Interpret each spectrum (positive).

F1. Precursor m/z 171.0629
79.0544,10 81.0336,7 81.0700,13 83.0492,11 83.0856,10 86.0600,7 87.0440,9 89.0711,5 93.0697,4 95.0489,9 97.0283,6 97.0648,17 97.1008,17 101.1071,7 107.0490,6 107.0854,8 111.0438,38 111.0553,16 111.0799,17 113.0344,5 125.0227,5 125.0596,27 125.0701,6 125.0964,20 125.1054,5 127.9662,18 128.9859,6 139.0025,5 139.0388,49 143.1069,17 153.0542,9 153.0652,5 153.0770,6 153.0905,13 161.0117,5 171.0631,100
Tentative composition C6H12NaO4+. This spectrum alone may not be enough to confirm it. It comes off at 0.5 min.

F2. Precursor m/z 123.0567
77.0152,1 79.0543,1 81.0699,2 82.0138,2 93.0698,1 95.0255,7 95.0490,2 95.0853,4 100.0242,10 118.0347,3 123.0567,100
Precursor loses C2H4 to 95.0255, C2H6O to 77.0152. Fragments with one fitting formula: 95.0490 C6H7O+, 79.0543 C6H7+. Formula: undetermined. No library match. It comes off at 0.6 min.

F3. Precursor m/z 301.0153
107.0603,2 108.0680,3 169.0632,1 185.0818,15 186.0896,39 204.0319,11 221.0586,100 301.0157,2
Precursor loses SO3 to 221.0586. Ranked ion formulas (unconfirmed): C10H10ClN4O3S+, score 0.42. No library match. It comes off at 0.6 min.

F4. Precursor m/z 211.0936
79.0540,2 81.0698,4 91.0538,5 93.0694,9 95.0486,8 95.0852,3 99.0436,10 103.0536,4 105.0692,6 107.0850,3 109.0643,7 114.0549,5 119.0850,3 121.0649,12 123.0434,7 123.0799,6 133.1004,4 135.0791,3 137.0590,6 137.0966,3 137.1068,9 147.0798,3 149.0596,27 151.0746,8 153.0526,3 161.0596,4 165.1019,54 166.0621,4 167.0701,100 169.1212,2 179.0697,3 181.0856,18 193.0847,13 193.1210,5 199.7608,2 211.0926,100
The ion is C9H16NaO4+. This scan alone may not settle the call. It comes off at 0.7 min.

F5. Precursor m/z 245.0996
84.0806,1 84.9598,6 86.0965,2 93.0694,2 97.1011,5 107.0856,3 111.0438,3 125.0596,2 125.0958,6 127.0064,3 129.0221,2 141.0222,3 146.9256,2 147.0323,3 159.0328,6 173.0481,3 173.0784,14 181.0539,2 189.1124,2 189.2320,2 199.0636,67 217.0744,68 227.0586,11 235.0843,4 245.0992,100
Formula: undetermined. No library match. It comes off at 0.8 min.

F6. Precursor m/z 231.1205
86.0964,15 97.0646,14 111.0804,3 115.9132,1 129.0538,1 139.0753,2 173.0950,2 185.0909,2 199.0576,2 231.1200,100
Fragments with one fitting formula: 86.0964 C5H12N+. Possible markers: 86.0964 (leucine or isoleucine immonium). Formula: undetermined. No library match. It comes off at 0.8 min.

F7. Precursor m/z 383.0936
162.8809,4 185.0416,15 [C6H10NaO5+] 221.0420,14 [C9H10NaO5+] 322.2558,4 383.0938,100 [C15H20NaO10+ (precursor)]
Tentative composition C15H20NaO10+. It comes off at 0.9 min.

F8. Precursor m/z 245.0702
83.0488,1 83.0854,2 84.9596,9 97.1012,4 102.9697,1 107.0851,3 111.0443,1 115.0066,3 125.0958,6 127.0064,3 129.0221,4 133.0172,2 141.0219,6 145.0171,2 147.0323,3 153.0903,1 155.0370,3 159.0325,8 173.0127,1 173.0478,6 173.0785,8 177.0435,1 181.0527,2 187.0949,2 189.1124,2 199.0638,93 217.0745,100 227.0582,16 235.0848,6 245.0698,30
Reads as metal adduct ion. It comes off at 0.9 min.

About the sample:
Organism listed for the study: Homo sapiens
MS platform: Q Exactive
Material: surface swab
Setting: house
Extract: ethanol
Project: Homechem LCMS data
Repository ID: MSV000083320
